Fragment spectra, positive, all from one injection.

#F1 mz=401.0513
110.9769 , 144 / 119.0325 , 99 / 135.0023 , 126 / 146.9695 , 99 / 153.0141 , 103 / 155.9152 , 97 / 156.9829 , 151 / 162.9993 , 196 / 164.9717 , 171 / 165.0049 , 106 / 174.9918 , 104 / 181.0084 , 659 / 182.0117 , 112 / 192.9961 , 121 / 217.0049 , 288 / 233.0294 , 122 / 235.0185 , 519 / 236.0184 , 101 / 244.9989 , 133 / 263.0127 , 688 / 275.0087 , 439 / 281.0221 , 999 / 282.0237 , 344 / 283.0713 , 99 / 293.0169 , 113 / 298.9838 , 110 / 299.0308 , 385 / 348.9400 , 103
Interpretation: Tentative formulas, best first: C11H19N2O10P2+ 0.17. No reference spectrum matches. RT = 0.5 min

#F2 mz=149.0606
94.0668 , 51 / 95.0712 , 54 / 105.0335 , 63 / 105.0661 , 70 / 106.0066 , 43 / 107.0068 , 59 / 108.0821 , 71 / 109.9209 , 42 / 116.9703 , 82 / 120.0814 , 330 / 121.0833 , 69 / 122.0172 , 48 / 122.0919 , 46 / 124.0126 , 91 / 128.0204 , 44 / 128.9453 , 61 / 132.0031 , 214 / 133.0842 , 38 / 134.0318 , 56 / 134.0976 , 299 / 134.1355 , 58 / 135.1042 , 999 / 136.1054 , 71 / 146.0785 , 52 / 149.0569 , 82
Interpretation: Formula: undetermined. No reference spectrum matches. RT = 4.6 min

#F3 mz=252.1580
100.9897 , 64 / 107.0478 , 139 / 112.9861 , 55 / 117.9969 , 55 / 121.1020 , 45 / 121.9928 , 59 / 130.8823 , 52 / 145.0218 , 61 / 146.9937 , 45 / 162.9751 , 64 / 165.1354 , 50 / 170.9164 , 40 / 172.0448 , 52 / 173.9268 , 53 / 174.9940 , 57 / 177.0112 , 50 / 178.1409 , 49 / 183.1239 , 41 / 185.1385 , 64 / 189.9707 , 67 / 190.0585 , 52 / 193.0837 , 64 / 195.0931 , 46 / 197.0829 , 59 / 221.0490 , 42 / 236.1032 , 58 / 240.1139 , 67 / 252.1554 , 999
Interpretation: Mass differences fit C3H9N to 193.0837. By mass alone: 121.1020 C9H13+. Formula: undetermined. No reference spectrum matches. RT = 3.7 min

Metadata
Organism: Actinomyces odontolyticus
Instrument: maXis
Material: biofilm extract
Project: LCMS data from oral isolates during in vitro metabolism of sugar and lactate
